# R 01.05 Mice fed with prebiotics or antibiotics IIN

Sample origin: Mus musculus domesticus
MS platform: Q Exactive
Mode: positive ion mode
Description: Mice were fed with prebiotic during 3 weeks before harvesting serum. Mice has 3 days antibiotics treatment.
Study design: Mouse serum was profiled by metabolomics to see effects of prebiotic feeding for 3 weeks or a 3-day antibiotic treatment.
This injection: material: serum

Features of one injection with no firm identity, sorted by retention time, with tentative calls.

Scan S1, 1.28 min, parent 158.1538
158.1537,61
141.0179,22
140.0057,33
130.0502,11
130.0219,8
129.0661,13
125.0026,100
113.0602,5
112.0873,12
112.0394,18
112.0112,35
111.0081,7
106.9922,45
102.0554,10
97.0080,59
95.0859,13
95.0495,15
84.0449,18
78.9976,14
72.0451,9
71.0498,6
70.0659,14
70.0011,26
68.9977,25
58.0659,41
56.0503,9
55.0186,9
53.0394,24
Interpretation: Ion formula probably C9H20NO+.

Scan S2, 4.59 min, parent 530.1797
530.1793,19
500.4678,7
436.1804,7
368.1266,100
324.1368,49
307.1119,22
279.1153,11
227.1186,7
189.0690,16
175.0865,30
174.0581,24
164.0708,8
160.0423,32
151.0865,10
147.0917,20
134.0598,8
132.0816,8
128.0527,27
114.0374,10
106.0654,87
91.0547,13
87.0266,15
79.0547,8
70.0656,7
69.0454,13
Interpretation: Likely formula C22H31N3O10S ([M+H]+, ion C22H32N3O10S+). Class: Carboxylic acids and derivatives.
Peaks: 69.0454 C3H5N2+ | 70.0656 C4H8N+ | 79.0547 C6H7+ | 87.0266 C4H7S+ | 91.0547 C7H7+ | 106.0654 C7H8N+ | 114.0374 C5H8NS+ | 128.0527 C6H10NS+ | 132.0816 C9H10N+ | 134.0598 C8H8NO+ | 147.0917 C9H11N2+ | 151.0865 C8H11N2O+ | 160.0423 C6H10NO2S+ | 164.0708 C9H10NO2+ | 174.0581 C7H12NO2S+ | 175.0865 C10H11N2O+ | 189.0690 C7H13N2O2S+ | 227.1186 C14H15N2O+ | 307.1119 C15H19N2O3S+ | 530.1793 C22H32N3O10S+ (precursor)
Structure candidates for C22H31N3O10S [M+H]+, most likely first: CC1(C)SC(C(NC(=O)C(N)c2ccccc2)C(=O)OC2OC(CO)C(O)C(O)C2O)NC1C(=O)O (in silico), p=19% | something else, p=81%

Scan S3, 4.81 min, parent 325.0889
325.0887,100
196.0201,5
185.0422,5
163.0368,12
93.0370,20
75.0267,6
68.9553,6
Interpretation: Ion formula probably C13H18NaO8+.

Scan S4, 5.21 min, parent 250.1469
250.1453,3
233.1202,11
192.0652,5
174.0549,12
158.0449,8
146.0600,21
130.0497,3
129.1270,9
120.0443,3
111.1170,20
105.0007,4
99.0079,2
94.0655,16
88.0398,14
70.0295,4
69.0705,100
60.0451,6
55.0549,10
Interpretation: Ion formula probably C11H24NO3S+.
Peaks: 55.0549 C4H7+ | 60.0451 C2H6NO+ | 69.0705 C5H9+ | 88.0398 C3H6NO2+ | 94.0655 C6H8N+ | 111.1170 C8H15+ | 129.1270 C8H17O+ | 250.1453 C11H24NO3S+ (precursor)
Structure candidates for C11H23NO3S [M+H]+, most likely first: 2-amino-3-(8-hydroxyoctylsulfanyl)propanoic acid, NC(CSCCCCCCCCO)C(=O)O, p=38% | something else, p=62%

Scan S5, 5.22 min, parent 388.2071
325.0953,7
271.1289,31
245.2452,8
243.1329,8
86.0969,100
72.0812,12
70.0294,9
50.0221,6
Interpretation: Small ions: 86.0969 C5H12N+, 72.0812 C4H10N+, 70.0294 C3H4NO+. Possible markers: 86.0969 (leucine or isoleucine immonium). Candidate ion formulas, none certain: C17H30N3O7+ 0.47. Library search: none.

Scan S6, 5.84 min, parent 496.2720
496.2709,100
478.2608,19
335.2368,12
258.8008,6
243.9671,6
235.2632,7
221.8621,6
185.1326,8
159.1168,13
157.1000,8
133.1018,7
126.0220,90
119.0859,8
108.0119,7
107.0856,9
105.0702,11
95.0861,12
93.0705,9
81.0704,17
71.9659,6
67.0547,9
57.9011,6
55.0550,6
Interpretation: Candidate ion formulas, none certain: C26H42NO6S+ 0.86. If C26H42NO6S+: main product ions: 335.2368 C24H31O+, 185.1326 C14H17+, 159.1168 C12H15+, 133.1018 C10H13+, 126.0220 C2H8NO3S+, 119.0859 C9H11+, 108.0119 C2H6NO2S+, 107.0856 C8H11+, 105.0702 C8H9+, 95.0861 C7H11+, 93.0705 C7H9+, 81.0704 C6H9+, 67.0547 C5H7+, 55.0550 C4H7+. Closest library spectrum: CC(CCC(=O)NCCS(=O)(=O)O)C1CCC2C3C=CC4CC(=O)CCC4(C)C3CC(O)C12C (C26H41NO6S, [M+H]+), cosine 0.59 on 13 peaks; too weak to name it. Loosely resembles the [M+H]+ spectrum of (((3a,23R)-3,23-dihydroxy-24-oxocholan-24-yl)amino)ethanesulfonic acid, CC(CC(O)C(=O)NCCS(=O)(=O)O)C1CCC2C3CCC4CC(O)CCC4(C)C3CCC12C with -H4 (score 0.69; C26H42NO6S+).

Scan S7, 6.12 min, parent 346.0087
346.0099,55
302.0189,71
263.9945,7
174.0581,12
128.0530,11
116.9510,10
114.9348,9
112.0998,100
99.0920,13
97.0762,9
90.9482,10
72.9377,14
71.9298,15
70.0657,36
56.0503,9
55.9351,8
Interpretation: Likely iron adduct ion: FeC10H14N2O8+.

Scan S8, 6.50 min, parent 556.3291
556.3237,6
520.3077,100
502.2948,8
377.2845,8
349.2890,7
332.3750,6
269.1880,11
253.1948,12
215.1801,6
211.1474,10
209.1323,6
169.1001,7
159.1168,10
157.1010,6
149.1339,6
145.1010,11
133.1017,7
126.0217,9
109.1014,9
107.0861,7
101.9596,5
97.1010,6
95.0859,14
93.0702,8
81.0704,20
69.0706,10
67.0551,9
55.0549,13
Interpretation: Small ions: 159.1168 C12H15+, 157.1010 C12H13+, 145.1010 C11H13+, 133.1017 C10H13+, 109.1014 C8H13+, 107.0861 C8H11+, 97.1010 C7H13+, 95.0859 C7H11+, 93.0702 C7H9+, 81.0704 C6H9+, 69.0706 C5H9+, 67.0551 C5H7+, 55.0549 C4H7+. Formula: undetermined. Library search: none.
